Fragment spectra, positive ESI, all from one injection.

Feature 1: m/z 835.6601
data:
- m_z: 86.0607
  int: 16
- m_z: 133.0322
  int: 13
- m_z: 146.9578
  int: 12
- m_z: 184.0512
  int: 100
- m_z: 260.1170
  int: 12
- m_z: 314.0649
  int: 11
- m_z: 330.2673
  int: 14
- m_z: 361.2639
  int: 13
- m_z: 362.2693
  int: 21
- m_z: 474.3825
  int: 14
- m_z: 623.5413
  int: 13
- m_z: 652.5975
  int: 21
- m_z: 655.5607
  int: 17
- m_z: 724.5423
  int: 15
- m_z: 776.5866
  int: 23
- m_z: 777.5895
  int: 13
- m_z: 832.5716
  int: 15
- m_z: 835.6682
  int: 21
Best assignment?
Losses from the precursor: C3H9N to 776.5866. Small ions: 86.0607 C4H8NO+. Observed at 5.5 min.

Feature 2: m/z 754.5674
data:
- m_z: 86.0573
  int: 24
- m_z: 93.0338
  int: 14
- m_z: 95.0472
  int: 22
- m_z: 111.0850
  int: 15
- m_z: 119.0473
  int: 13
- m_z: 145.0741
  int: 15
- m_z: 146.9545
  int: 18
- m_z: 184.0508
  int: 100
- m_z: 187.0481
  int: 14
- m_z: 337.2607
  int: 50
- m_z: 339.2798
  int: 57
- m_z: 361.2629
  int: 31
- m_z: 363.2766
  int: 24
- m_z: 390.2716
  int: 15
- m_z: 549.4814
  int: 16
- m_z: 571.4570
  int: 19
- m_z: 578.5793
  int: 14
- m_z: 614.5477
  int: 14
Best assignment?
Ranked ion formulas (unconfirmed): C41H82NNaO7P+ (score 0.11, explains 91%). Observed at 5.4 min.

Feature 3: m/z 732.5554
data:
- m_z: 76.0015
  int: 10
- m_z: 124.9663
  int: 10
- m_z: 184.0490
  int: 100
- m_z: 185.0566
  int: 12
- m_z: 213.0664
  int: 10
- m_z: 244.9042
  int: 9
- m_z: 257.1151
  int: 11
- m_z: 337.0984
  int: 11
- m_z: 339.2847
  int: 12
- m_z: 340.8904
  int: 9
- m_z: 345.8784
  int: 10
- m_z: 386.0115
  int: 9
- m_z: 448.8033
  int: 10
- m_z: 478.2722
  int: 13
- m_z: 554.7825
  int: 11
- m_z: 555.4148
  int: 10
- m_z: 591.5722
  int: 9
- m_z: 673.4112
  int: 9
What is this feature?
Ranked ion formulas (unconfirmed): C40H79NO8P+ (score 0.15, explains 60%). Observed at 7.6 min.

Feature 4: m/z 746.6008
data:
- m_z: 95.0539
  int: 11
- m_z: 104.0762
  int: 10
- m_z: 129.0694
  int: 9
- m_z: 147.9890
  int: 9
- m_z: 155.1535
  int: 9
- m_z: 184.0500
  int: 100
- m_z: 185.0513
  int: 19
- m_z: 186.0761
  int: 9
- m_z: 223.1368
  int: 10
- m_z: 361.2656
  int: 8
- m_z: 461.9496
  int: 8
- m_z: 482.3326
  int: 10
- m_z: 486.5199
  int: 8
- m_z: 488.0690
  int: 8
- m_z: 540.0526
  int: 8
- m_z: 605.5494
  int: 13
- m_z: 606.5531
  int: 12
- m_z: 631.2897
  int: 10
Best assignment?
Small ions: 155.1535 C9H19N2+, 129.0694 C10H9+. Observed at 7.6 min.

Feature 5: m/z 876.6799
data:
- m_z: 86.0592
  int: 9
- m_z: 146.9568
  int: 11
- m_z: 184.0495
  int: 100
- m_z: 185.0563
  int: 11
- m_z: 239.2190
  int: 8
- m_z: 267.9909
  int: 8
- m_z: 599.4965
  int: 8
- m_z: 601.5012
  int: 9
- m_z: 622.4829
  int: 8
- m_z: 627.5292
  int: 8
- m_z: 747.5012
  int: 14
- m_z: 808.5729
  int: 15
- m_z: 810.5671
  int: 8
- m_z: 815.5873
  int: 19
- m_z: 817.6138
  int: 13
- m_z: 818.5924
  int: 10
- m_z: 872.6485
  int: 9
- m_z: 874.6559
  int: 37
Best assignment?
Small ions: 86.0592 C4H8NO+. Observed at 6.9 min.

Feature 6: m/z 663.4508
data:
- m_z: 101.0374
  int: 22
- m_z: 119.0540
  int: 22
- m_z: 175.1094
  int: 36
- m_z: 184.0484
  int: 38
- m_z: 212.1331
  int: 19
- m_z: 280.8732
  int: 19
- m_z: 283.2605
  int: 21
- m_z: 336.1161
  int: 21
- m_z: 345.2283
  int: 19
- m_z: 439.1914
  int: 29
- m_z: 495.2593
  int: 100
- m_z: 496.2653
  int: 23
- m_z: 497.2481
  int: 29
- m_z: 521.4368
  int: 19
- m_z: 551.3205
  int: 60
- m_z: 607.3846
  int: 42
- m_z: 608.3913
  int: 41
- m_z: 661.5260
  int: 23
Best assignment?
Best ion formula, uncertain: C42H64O4P+. This ion alone may not settle the call. Much of the strong signal is not assigned to this ion. Observed at 6.4 min.

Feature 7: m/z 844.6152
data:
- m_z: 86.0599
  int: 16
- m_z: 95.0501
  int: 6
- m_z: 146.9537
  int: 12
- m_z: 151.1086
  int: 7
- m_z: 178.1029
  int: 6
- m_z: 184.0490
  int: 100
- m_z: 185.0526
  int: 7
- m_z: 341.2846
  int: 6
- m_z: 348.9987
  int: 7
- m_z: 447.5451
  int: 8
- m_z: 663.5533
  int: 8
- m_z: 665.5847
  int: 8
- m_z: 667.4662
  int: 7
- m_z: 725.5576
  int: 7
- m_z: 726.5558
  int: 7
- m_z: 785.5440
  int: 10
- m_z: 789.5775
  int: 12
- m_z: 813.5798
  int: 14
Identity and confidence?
Losses from the precursor: C3H9N to 785.5440. Small ions: 95.0501 C6H7O+, 86.0599 C4H8NO+. Observed at 6.0 min.

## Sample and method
MS platform: maXis
Preparation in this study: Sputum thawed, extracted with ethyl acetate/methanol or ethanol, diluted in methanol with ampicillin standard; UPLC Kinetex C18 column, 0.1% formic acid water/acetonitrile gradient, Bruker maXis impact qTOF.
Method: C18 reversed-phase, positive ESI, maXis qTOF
Run type: pooled QC
Study: Cross Sectional CF Sputum Samples
